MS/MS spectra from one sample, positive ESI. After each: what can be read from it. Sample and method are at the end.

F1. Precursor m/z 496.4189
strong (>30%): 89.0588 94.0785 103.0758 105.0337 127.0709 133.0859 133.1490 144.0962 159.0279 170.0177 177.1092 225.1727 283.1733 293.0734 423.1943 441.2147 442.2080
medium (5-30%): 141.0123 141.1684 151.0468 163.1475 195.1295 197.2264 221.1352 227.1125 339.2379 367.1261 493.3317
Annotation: Ion formula probably C26H58NO7+. Much of the strong signal is not assigned to this ion. Elutes at 8.1 min.

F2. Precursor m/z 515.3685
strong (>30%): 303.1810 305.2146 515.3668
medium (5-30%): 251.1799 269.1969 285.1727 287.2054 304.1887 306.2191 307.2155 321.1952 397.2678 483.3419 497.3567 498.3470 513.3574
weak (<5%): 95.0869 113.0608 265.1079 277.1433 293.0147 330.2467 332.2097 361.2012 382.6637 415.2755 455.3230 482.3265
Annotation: Ion formula probably C30H52NaO5+. The call may need more than this one scan. Much of the strong signal is not assigned to this ion. Elutes at 8.1 min.

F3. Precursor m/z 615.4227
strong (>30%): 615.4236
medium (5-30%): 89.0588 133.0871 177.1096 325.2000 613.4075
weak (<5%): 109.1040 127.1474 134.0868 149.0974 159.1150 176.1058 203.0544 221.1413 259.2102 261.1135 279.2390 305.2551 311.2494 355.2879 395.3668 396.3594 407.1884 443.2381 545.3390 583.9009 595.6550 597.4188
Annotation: Ion formula probably C37H59O7+. A better scan would help confirm this. Elutes at 8.1 min.

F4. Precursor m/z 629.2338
strong (>30%): 261.1081 [C13H18NaO4+] 409.1232 [C21H22NaO7+] 629.2330 [precursor]
medium (5-30%): 133.0858 177.1110 262.1097 325.1968 410.1260 507.1962 [C27H32NaO8+]
weak (<5%): 89.0604 105.0338 [C7H5O+] 149.0582 163.0761 189.0158 [C8H6NaO4+] 243.0966 287.0879 [C14H16NaO5+] 311.2549 326.2020 337.1030 [C18H18NaO5+] 338.1098 411.3604 413.3751 508.2032 611.4675
Annotation: Ion formula probably C34H38NaO10+. Elutes at 8.0 min.

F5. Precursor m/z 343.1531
strong (>30%): 105.0331 [C7H5O+]
medium (5-30%): 77.0410 91.0530 [C7H7+] 99.0783 105.0719 106.0365 123.1144 139.0750 [C8H11O2+] 142.0822 143.0836 145.0978 147.1166 [C11H15+] 151.1258 155.0885 163.0726 163.1148 164.0797 164.1512 177.1023 200.0381 213.1609 217.1296 301.1670
Annotation: [M+H]+ of C20H22O5; best candidate, uncertain: Di(propylene glycol) dibenzoate, CC(COCC(C)OC(=O)c1ccccc1)OC(=O)c1ccccc1. Elutes at 8.1 min.
Ranked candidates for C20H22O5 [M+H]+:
- 0.54 Di(propylene glycol) dibenzoate, CC(COCC(C)OC(=O)c1ccccc1)OC(=O)c1ccccc1
- 0.15 2-(2-benzoyloxypropoxy)propyl benzoate, CC(COC(=O)c1ccccc1)OCC(C)OC(=O)c1ccccc1
- 0.11 3-(2-benzoyloxypropoxy)propyl benzoate, CC(COCCCOC(=O)c1ccccc1)OC(=O)c1ccccc1
- 0.10 3-(3-benzoyloxypropoxy)propyl benzoate, O=C(OCCCOCCCOC(=O)c1ccccc1)c1ccccc1
- 0.10 not listed

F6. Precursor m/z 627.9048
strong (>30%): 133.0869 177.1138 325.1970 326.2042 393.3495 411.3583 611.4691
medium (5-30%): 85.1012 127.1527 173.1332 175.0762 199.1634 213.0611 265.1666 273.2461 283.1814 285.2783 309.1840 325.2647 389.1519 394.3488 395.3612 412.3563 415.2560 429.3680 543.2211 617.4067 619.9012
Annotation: By mass alone: 85.1012 C6H13+. Elutes at 8.3 min.

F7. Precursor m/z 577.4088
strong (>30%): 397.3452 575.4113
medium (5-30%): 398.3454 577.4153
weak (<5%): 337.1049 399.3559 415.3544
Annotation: Ion formula probably C34H57O7+. A better scan would help confirm this. Elutes at 8.0 min.

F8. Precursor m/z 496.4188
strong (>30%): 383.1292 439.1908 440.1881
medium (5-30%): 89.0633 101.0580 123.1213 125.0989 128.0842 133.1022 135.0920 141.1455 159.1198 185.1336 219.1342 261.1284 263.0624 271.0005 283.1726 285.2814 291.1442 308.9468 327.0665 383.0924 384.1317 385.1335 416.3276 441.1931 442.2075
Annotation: Ion formula probably C26H58NO7+. A better scan would help confirm this. Much of the strong signal is not assigned to this ion. Elutes at 8.3 min.

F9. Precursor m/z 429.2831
strong (>30%): 125.0946 151.0750 [C9H11O2+] 179.0697 [C10H11O3+] 197.0780 225.0737
medium (5-30%): 80.0575 107.0502 107.0857 [C8H11+] 125.0595 [C7H9O2+] 126.1007 133.0633 135.0781 152.0813 155.0820 161.0621 180.0704 183.0645 [C9H11O4+] 198.0788 207.0663
weak (<5%): 103.0514 105.0723 109.0290 [C6H5O2+] 109.0636 [C7H9O+] 137.0225 226.0796 235.1328 [C14H19O3+] 271.1979 311.2887
Annotation: Ion formula probably C23H41O7+. Another ion of the same compound would help confirm this. Elutes at 8.2 min.

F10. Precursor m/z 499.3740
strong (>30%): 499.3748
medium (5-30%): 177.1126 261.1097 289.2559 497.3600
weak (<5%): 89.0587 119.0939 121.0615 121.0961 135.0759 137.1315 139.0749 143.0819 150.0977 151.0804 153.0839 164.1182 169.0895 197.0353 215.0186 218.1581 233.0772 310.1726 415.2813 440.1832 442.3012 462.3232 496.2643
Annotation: Ion formula probably C30H52NaO4+. Elutes at 8.3 min.

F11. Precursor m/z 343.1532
strong (>30%): 105.0335 [C7H5O+]
medium (5-30%): 98.1097 106.0364 123.0424 153.9931 154.9999 158.9998 163.0757 [C10H11O2+] 164.0817 188.0724 188.9754 214.0143 221.0688 251.0780 266.1592 328.1368 341.1108
weak (<5%): 293.1753
Annotation: [M+H]+ of C20H22O5; probably Di(propylene glycol) dibenzoate, CC(COCC(C)OC(=O)c1ccccc1)OC(=O)c1ccccc1 or a near isomer. Likely class: Benzene and substituted derivatives. Elutes at 8.0 min.
Ranked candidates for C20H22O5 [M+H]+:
- 0.29 Di(propylene glycol) dibenzoate, CC(COCC(C)OC(=O)c1ccccc1)OC(=O)c1ccccc1
- 0.15 2-(2-benzoyloxypropoxy)propyl benzoate, CC(COC(=O)c1ccccc1)OCC(C)OC(=O)c1ccccc1
- 0.11 3-(3-benzoyloxypropoxy)propyl benzoate, O=C(OCCCOCCCOC(=O)c1ccccc1)c1ccccc1
- 0.06 2-(1-benzoyloxypropan-2-yloxy)propyl benzoate, CC(COC(=O)c1ccccc1)OC(C)COC(=O)c1ccccc1
- 0.39 not listed

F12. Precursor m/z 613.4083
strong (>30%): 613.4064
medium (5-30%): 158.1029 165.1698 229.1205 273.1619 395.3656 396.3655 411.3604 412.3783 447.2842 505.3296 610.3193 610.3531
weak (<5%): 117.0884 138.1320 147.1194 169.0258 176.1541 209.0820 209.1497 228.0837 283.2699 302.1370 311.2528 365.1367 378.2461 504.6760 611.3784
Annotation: Ion formula probably C35H58NaO7+. A better scan would help confirm this. Elutes at 8.3 min.

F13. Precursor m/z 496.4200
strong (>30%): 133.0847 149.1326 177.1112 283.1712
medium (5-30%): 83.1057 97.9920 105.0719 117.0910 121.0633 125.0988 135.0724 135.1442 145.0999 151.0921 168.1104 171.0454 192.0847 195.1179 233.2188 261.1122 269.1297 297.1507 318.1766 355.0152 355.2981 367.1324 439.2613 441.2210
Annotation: Likely formula C26H54O7 ([M+NH4]+, ion C26H58NO7+). Much of the strong signal is not assigned to this ion. Elutes at 8.1 min.

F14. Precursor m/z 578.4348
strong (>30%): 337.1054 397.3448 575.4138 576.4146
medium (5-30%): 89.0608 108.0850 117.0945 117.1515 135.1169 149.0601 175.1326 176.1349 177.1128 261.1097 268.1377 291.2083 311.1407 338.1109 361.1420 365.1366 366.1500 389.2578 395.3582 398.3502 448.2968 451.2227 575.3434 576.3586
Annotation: By mass alone: 135.1169 C10H15+. Elutes at 8.1 min.

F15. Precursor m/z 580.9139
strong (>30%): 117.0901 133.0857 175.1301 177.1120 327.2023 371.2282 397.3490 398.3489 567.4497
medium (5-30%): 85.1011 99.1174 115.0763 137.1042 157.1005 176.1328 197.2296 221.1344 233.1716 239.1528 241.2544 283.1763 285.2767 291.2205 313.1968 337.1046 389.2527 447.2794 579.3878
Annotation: By mass alone: 157.1005 C12H13+, 133.0857 C6H13O3+, 99.1174 C7H15+, 85.1011 C6H13+. Possible markers: 133.0857 (polyethylene glycol unit). Elutes at 8.1 min.

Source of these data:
Sample origin: Homo sapiens
Acquired on: maXis
Study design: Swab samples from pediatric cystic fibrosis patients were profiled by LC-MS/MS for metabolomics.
Clinical group: pediatric cystic fibrosis
Method: maXis LC-MS/MS
Data set: Pediatric CF samples
Tags: Cystic fibrosis, pediatric
Accession: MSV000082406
